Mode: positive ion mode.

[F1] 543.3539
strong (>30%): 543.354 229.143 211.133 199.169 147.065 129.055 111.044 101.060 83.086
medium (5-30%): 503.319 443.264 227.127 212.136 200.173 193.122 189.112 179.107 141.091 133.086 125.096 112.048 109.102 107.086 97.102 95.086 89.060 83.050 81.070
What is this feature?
Fragments with one fitting formula: 141.091 C8H13O2+, 129.055 C6H9O3+, 111.044 C6H7O2+, 109.102 C8H13+, 107.086 C8H11+, 101.060 C5H9O2+, 97.102 C7H13+, 95.086 C7H11+, 89.060 C4H9O2+, 83.086 C6H11+, 83.050 C5H7O+, 81.070 C6H9+. Formula candidates: C29H51O9+, score 0.25. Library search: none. RT 305 s.

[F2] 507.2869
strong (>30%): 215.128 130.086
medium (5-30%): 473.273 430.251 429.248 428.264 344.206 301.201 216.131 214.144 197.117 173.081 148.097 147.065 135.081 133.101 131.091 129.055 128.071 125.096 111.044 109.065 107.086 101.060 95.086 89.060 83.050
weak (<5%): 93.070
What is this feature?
Fragments with one fitting formula: 148.097 C6H14NO3+, 130.086 C6H12NO2+, 129.055 C6H9O3+, 128.071 C6H10NO2+, 111.044 C6H7O2+, 109.065 C7H9O+, 107.086 C8H11+, 101.060 C5H9O2+, 95.086 C7H11+, 89.060 C4H9O2+, 83.050 C5H7O+. No confident formula. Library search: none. RT 267 s.

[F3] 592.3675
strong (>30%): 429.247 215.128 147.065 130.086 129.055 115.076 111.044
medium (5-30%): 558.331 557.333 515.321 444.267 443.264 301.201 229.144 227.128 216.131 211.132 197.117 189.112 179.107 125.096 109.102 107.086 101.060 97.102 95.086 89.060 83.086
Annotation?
Best ion formula, uncertain: C29H54NO11+. This scan alone may not settle the call. (p = 0.64). RT 299 s.
Peak formulas, by exact mass: 557.333 C29H49O10+ (loss of H2O + NH3) | 515.321 C27H47O9+ (loss of C2H7NO2) | 443.264 C23H39O8+ | 429.247 C22H37O8+ | 301.201 C16H29O5+ | 229.144 C12H21O4+ | 227.128 C12H19O4+ | 215.128 C11H19O4+ | 211.132 C12H19O3+ | 197.117 C11H17O3+ | 189.112 C9H17O4+ | 179.107 C11H15O2+ | 147.065 C6H11O4+ | 129.055 C6H9O3+ | 115.076 C6H11O2+ | 111.044 C6H7O2+ | 109.102 C8H13+ | 107.086 C8H11+ | 101.060 C5H9O2+ | 97.102 C7H13+ | 95.086 C7H11+ | 89.060 C4H9O2+ | 83.086 C6H11+

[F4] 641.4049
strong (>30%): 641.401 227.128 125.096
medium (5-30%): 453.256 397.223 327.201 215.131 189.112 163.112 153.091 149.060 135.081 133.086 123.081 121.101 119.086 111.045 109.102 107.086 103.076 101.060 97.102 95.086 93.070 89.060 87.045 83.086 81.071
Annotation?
Formula candidates: C38H57O8+, score 0.70. Top candidate: [M+H]+ of C38H56O8. Under C38H57O8+: peaks explained: 397.223 C21H33O7+, 327.201 C14H31O8+, 227.128 C12H19O4+, 189.112 C9H17O4+, 163.112 C11H15O+, 153.091 C9H13O2+, 149.060 C9H9O2+, 121.101 C9H13+, 119.086 C9H11+, 111.045 C6H7O2+, 109.102 C8H13+, 107.086 C8H11+, 103.076 C5H11O2+, 101.060 C5H9O2+, 97.102 C7H13+, 95.086 C7H11+, 93.070 C7H9+, 87.045 C4H7O2+, 83.086 C6H11+, 81.071 C6H9+. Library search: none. RT 295 s.

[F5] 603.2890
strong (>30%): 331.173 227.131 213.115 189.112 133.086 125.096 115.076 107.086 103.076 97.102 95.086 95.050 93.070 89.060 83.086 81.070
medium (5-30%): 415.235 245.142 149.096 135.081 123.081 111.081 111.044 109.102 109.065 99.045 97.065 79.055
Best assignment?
Best ion formula, uncertain: C30H52BrO7+. (p = 0.58). RT 263 s.
Peak formulas, by exact mass: 189.112 C9H17O4+ | 149.096 C10H13O+ | 115.076 C6H11O2+ | 111.081 C7H11O+ | 111.044 C6H7O2+ | 109.102 C8H13+ | 109.065 C7H9O+ | 107.086 C8H11+ | 103.076 C5H11O2+ | 99.045 C5H7O2+ | 97.102 C7H13+ | 97.065 C6H9O+ | 95.086 C7H11+ | 95.050 C6H7O+ | 93.070 C7H9+ | 83.086 C6H11+ | 81.070 C6H9+ | 79.055 C6H7+

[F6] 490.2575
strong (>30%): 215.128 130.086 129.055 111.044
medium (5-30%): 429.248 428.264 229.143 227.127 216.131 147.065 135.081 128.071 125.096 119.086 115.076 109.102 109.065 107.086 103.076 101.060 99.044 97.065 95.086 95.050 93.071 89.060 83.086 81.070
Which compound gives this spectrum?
Fragments with one fitting formula: 130.086 C6H12NO2+, 129.055 C6H9O3+, 128.071 C6H10NO2+, 119.086 C9H11+, 115.076 C6H11O2+, 111.044 C6H7O2+, 109.102 C8H13+, 109.065 C7H9O+, 107.086 C8H11+, 103.076 C5H11O2+, 101.060 C5H9O2+, 99.044 C5H7O2+, 97.065 C6H9O+, 95.086 C7H11+, 95.050 C6H7O+, 93.071 C7H9+, 89.060 C4H9O2+, 83.086 C6H11+, 81.070 C6H9+. Possible markers: 89.060 (polyethylene glycol unit). Formula candidates: C22H40N3O7S+, score 0.32. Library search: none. RT 270 s.

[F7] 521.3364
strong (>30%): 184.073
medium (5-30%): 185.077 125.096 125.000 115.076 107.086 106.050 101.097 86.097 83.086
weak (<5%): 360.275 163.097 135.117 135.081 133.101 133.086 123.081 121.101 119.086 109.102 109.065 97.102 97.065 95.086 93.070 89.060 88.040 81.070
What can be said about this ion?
Fragments with one fitting formula: 115.076 C6H11O2+, 107.086 C8H11+, 106.050 C3H8NO3+, 101.097 C6H13O+, 86.097 C5H12N+, 83.086 C6H11+. No confident formula. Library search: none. RT 302 s.

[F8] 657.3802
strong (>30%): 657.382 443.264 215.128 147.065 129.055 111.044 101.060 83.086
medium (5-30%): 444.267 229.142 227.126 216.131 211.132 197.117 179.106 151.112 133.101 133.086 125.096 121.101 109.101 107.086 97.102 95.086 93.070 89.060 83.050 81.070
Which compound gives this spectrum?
Fragments with one fitting formula: 151.112 C10H15O+, 129.055 C6H9O3+, 121.101 C9H13+, 111.044 C6H7O2+, 109.101 C8H13+, 107.086 C8H11+, 101.060 C5H9O2+, 97.102 C7H13+, 95.086 C7H11+, 93.070 C7H9+, 89.060 C4H9O2+, 83.086 C6H11+, 83.050 C5H7O+, 81.070 C6H9+. Possible markers: 89.060 (polyethylene glycol unit). No confident formula. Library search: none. RT 312 s.

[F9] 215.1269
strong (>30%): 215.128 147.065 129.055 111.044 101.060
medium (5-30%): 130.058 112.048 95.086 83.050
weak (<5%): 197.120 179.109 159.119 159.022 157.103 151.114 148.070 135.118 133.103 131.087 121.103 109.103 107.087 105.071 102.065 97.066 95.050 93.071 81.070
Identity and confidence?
Likely formula C11H18O4 ([M+H]+, ion C11H19O4+). (p = 0.78). RT 267 s.
Peak formulas, by exact mass: 215.128 C11H19O4+ precursor | 147.065 C6H11O4+ (loss of C5H8) | 129.055 C6H9O3+ (loss of C5H10O) | 111.044 C6H7O2+ | 101.060 C5H9O2+ | 95.086 C7H11+ | 83.050 C5H7O+ | 81.070 C6H9+

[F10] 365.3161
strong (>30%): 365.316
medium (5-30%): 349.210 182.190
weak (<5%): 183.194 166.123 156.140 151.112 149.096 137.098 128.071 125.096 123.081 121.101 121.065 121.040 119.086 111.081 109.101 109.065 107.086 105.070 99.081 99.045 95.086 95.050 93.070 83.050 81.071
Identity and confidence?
Likely formula C22H40N2O2 ([M+H]+, ion C22H41N2O2+). This scan alone may not settle the call. (p = 0.78). RT 263 s.
Peak formulas, by exact mass: 365.316 C22H41N2O2+ precursor | 182.190 C12H24N+ | 166.123 C10H16NO+ | 151.112 C10H15O+ | 149.096 C10H13O+ | 128.071 C6H10NO2+ | 121.101 C9H13+ | 121.065 C8H9O+ | 121.040 C6H5N2O+ | 119.086 C9H11+ | 111.081 C7H11O+ | 109.101 C8H13+ | 109.065 C7H9O+ | 107.086 C8H11+ | 105.070 C8H9+ | 99.081 C6H11O+ | 99.045 C5H7O2+ | 95.086 C7H11+ | 95.050 C6H7O+ | 93.070 C7H9+ | 83.050 C5H7O+ | 81.071 C6H9+
Candidates for C22H40N2O2 [M+H]+, with the chance of each: 0.14 CC1(C)CC2(CC(C)(C)N1)OC1(CCCCCCCCCCC1)NC2=O | 0.09 CCCCCCN1C(=O)C2(CC(C)(C)NC(C)(C)C2)OC12CCCCC2 | 0.05 CC1(C)CC2(CC(C)(C)N1)OC(C1CCCCCCCCCC1)NC2=O | 0.04 CCCCCCCCC1CC2(C1)NC(=O)C1(CC(C)(C)NC(C)(C)C1)O2 | 0.03 CC1(C)NCCC2(OC3(CCCCCCCCCCC3)NC2=O)C1(C)C | 0.65 none of these

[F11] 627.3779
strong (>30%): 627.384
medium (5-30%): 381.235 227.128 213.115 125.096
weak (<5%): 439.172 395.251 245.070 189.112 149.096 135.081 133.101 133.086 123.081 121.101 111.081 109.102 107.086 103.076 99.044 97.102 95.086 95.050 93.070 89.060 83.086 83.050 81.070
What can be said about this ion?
Fragments with one fitting formula: 121.101 C9H13+, 111.081 C7H11O+, 109.102 C8H13+, 107.086 C8H11+, 103.076 C5H11O2+, 99.044 C5H7O2+, 97.102 C7H13+, 95.086 C7H11+, 95.050 C6H7O+, 93.070 C7H9+, 89.060 C4H9O2+, 83.086 C6H11+, 83.050 C5H7O+, 81.070 C6H9+. Possible markers: 89.060 (polyethylene glycol unit). Formula candidates: C31H55N4O7S+, score 0.12. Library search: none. RT 287 s.

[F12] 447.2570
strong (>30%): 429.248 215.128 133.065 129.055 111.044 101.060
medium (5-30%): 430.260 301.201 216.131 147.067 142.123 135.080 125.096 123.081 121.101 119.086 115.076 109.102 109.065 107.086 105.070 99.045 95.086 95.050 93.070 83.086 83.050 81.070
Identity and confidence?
Likely formula C22H38O9 ([M+H]+, ion C22H39O9+). (p = 0.85). RT 272 s.
Peak formulas, by exact mass: 429.248 C22H37O8+ (loss of H2O) | 301.201 C16H29O5+ | 215.128 C11H19O4+ | 133.065 C9H9O+ | 129.055 C6H9O3+ | 121.101 C9H13+ | 119.086 C9H11+ | 115.076 C6H11O2+ | 111.044 C6H7O2+ | 109.102 C8H13+ | 109.065 C7H9O+ | 107.086 C8H11+ | 105.070 C8H9+ | 101.060 C5H9O2+ | 99.045 C5H7O2+ | 95.086 C7H11+ | 95.050 C6H7O+ | 93.070 C7H9+ | 83.086 C6H11+ | 83.050 C5H7O+ | 81.070 C6H9+
Candidates for C22H38O9 [M+H]+, with the chance of each: 0.14 CC(C)(COCC(C)(C)COC(=O)CCCCC(=O)O)COC(=O)CCCCC(=O)O (in silico) | 0.05 CC(C)(CCOC(=O)CCCCC(=O)O)OCCC(C)(C)OC(=O)CCCCC(=O)O | 0.81 none of these

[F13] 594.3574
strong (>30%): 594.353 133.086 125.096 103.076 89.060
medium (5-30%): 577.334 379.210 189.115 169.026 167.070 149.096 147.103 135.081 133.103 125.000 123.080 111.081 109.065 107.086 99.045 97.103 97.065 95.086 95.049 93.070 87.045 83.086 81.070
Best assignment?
Precursor loses NH3 to 577.334. Fragments with one fitting formula: 149.096 C10H13O+, 111.081 C7H11O+, 109.065 C7H9O+, 107.086 C8H11+, 103.076 C5H11O2+, 99.045 C5H7O2+, 97.065 C6H9O+, 95.086 C7H11+, 95.049 C6H7O+, 93.070 C7H9+, 89.060 C4H9O2+, 87.045 C4H7O2+, 83.086 C6H11+, 81.070 C6H9+. Possible markers: 89.060 (polyethylene glycol unit). No confident formula. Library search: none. RT 263 s.

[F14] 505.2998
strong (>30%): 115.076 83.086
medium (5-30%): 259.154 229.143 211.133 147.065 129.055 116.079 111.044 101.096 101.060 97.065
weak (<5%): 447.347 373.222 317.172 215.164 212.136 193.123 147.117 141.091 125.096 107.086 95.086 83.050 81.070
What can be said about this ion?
Best ion formula, uncertain: C25H45O10+. This ion alone may not settle the call. (p = 0.77). RT 292 s.
Peak formulas, by exact mass: 259.154 C13H23O5+ | 229.143 C12H21O4+ | 211.133 C12H19O3+ | 147.065 C6H11O4+ | 129.055 C6H9O3+ | 115.076 C6H11O2+ | 111.044 C6H7O2+ | 101.096 C6H13O+ | 101.060 C5H9O2+ | 97.065 C6H9O+ | 83.086 C6H11+

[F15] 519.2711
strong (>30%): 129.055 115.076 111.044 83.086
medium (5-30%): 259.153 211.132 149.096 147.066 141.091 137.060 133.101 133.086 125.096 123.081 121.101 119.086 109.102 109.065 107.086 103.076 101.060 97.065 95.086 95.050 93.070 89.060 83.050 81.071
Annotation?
Formula candidates: C25H44O9P+, score 0.60. Top candidate: [M+H]+ of C25H43O9P. Under C25H44O9P+: assigned ions: 259.153 C13H23O5+, 211.132 C12H19O3+, 149.096 C10H13O+, 147.066 C6H11O4+, 141.091 C8H13O2+, 137.060 C8H9O2+, 129.055 C6H9O3+, 121.101 C9H13+, 119.086 C9H11+, 115.076 C6H11O2+, 111.044 C6H7O2+, 109.102 C8H13+, 109.065 C7H9O+, 107.086 C8H11+, 103.076 C5H11O2+, 101.060 C5H9O2+, 97.065 C6H9O+, 95.086 C7H11+, 95.050 C6H7O+, 93.070 C7H9+, 89.060 C4H9O2+, 83.086 C6H11+, 83.050 C5H7O+, 81.071 C6H9+. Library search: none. RT 292 s.

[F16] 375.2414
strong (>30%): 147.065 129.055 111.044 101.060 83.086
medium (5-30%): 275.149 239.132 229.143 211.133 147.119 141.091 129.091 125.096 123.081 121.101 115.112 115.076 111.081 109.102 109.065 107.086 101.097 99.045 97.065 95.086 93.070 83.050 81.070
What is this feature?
Fragments with one fitting formula: 141.091 C8H13O2+, 129.091 C7H13O2+, 129.055 C6H9O3+, 121.101 C9H13+, 115.112 C7H15O+, 115.076 C6H11O2+, 111.081 C7H11O+, 111.044 C6H7O2+, 109.102 C8H13+, 109.065 C7H9O+, 107.086 C8H11+, 101.097 C6H13O+, 101.060 C5H9O2+, 99.045 C5H7O2+, 97.065 C6H9O+, 95.086 C7H11+, 93.070 C7H9+, 83.086 C6H11+, 83.050 C5H7O+, 81.070 C6H9+. No confident formula. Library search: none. RT 283 s.

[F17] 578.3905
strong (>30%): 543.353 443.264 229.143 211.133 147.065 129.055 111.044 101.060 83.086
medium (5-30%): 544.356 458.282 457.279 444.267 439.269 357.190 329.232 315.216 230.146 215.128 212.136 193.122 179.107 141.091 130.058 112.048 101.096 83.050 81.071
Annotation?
Precursor loses H2O + NH3 to 543.353. Fragments with one fitting formula: 129.055 C6H9O3+, 111.044 C6H7O2+, 101.096 C6H13O+, 101.060 C5H9O2+, 83.086 C6H11+, 83.050 C5H7O+, 81.071 C6H9+. No confident formula. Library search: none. RT 306 s.

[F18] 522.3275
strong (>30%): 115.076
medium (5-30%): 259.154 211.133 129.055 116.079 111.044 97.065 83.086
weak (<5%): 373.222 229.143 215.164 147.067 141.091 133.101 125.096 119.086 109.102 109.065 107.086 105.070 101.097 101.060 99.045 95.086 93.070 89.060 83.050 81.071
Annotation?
Likely formula C25H44O10 ([M+NH4]+, ion C25H48NO10+). (p = 0.81). RT 290 s.
Peak formulas, by exact mass: 373.222 C19H33O7+ | 259.154 C13H23O5+ | 229.143 C12H21O4+ | 211.133 C12H19O3+ | 129.055 C6H9O3+ | 115.076 C6H11O2+ | 111.044 C6H7O2+ | 107.086 C8H11+ | 101.060 C5H9O2+ | 97.065 C6H9O+ | 83.086 C6H11+

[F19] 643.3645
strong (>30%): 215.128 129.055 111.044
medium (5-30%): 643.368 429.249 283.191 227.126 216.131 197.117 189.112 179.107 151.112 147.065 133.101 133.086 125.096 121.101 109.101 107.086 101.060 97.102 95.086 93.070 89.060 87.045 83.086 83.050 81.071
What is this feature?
Fragments with one fitting formula: 129.055 C6H9O3+, 121.101 C9H13+, 111.044 C6H7O2+, 109.101 C8H13+, 107.086 C8H11+, 101.060 C5H9O2+, 97.102 C7H13+, 95.086 C7H11+, 93.070 C7H9+, 89.060 C4H9O2+, 87.045 C4H7O2+, 83.086 C6H11+, 83.050 C5H7O+, 81.071 C6H9+. Possible markers: 89.060 (polyethylene glycol unit). No confident formula. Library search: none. RT 309 s.

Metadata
Listed for the study as a whole: Homo sapiens, environmental samples
Mass spectrometer: Orbitrap (Q-Exactive)
Preparation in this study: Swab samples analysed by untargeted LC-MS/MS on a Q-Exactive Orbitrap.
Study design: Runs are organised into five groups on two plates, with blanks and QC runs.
Material: swab
MassIVE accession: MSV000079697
